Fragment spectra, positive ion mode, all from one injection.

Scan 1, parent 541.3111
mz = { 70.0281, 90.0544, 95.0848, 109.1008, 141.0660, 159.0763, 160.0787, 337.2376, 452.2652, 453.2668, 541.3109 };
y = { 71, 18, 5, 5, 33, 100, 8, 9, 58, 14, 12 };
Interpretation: Best ion formula, uncertain: C27H45N2O9+. (p = 0.68). Retention 10.1 min.
Peaks: 541.3109 C27H45N2O9+ precursor | 452.2652 C27H36N2O4+• | 159.0763 C6H11N2O3+ | 141.0660 C6H9N2O2+ | 109.1008 C8H13+ | 95.0848 C7H11+ | 90.0544 C3H8NO2+ | 70.0281 C3H4NO+

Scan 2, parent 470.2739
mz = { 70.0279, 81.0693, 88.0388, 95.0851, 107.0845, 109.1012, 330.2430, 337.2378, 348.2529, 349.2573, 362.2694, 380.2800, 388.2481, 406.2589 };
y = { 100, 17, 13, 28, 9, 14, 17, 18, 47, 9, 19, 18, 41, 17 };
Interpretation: Likely formula C24H39NO8 ([M+H]+, ion C24H40NO8+). (p = 0.80). Retention 10.0 min.
Peaks: 406.2589 C23H36NO5+ (CH2O2 + H2O lost) | 388.2481 C23H34NO4+ (CH6O4 lost) | 348.2529 C21H34NO3+ | 337.2378 C23H31NO+• | 109.1012 C8H13+ | 107.0845 C8H11+ | 95.0851 C7H11+ | 88.0388 C3H6NO2+ | 81.0693 C6H9+ | 70.0279 C3H4NO+

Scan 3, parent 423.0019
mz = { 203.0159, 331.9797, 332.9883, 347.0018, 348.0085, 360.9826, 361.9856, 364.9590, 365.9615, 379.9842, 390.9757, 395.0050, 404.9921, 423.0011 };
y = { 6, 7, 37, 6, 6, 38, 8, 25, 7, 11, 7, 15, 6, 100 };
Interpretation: Likely formula C18H14O6S3 ([M+H]+, ion C18H15O6S3+). (p = 0.76). Retention 9.9 min.
Peaks: 423.0011 C18H15O6S3+ precursor | 395.0050 C17H15O5S3+ (CO lost) | 390.9757 C17H11O5S3+ (CH4O lost) | 379.9842 C16H12O5S3+• | 364.9590 C15H9O5S3+ (C3H6O lost) | 360.9826 C16H9O6S2+ (C2H6S lost) | 347.0018 C16H11O5S2+ (C2H4OS lost) | 332.9883 C15H9O5S2+ (C3H6OS lost) | 331.9797 C15H8O5S2+• | 203.0159 C11H7O2S+

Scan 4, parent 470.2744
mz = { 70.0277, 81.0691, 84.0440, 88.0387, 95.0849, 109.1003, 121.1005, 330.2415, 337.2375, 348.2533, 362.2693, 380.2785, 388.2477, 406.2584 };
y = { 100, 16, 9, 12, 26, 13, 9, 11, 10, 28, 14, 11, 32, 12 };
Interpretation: Likely formula C24H39NO8 ([M+H]+, ion C24H40NO8+). (p = 0.80). Retention 10.0 min.
Peaks: 406.2584 C23H36NO5+ (CH2O2 + H2O lost) | 388.2477 C23H34NO4+ (CH6O4 lost) | 380.2785 C22H38NO4+ (C2H2O4 lost) | 348.2533 C21H34NO3+ | 337.2375 C23H31NO+• | 330.2415 C21H32NO2+ | 121.1005 C9H13+ | 109.1003 C8H13+ | 95.0849 C7H11+ | 88.0387 C3H6NO2+ | 84.0440 C4H6NO+ | 81.0691 C6H9+ | 70.0277 C3H4NO+

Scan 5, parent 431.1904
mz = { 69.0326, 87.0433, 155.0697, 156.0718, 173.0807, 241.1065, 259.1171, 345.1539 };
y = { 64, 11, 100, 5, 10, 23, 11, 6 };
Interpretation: [M+H]+ of C20H30O10; best candidate, uncertain: CC1CC(=O)OC(C)CC(=O)OC(C)CC(=O)OC(C)CC(=O)OC(C)CC(=O)O1. Class: Carboxylic acids and derivatives. (p = 0.56). Retention 9.8 min.
Peaks: 345.1539 C16H25O8+ (C4H6O2 lost) | 259.1171 C12H19O6+ | 241.1065 C12H17O5+ | 173.0807 C8H13O4+ | 155.0697 C8H11O3+ | 87.0433 C4H7O2+ | 69.0326 C4H5O+
Chance of each structure for C20H30O10 [M+H]+: CC1CC(=O)OC(C)CC(=O)OC(C)CC(=O)OC(C)CC(=O)OC(C)CC(=O)O1: 0.56 | not listed: 0.44

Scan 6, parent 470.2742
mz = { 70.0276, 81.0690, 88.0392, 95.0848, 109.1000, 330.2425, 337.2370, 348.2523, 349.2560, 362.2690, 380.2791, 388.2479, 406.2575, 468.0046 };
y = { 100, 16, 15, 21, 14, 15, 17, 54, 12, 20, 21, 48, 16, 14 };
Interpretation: Likely formula C24H39NO8 ([M+H]+, ion C24H40NO8+). (p = 0.79). Retention 10.0 min.
Peaks: 406.2575 C23H36NO5+ (CH2O2 + H2O lost) | 388.2479 C23H34NO4+ (CH6O4 lost) | 380.2791 C22H38NO4+ (C2H2O4 lost) | 362.2690 C22H36NO3+ | 348.2523 C21H34NO3+ | 337.2370 C20H33O4+ | 330.2425 C21H32NO2+ | 109.1000 C8H13+ | 95.0848 C7H11+ | 88.0392 C3H6NO2+ | 81.0690 C6H9+ | 70.0276 C3H4NO+

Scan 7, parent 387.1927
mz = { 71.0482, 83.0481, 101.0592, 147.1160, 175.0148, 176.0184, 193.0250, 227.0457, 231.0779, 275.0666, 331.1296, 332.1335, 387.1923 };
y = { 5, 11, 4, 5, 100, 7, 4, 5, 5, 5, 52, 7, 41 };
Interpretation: Neutral losses: C4H8 to 331.1296. Small ions: 147.1160 C11H15+. Ranked ion formulas (unconfirmed): C19H32O6P+ (score 0.17, explains 89%). Retention 9.9 min.

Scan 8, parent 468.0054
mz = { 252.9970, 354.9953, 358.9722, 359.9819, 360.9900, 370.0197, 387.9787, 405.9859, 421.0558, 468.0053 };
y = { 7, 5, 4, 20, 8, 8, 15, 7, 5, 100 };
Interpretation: Ranked ion formulas (unconfirmed): C18H14NO10S2+ (score 0.14, explains 91%). Retention 9.9 min.

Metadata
Species: Burkholderia cenocepacia
Mass spectrometer: impact II
This injection: medium: M9 minimal medium; genotype: wild type; strain: J2315; extract: C18 SPE; method: positive mode, impact II
Title: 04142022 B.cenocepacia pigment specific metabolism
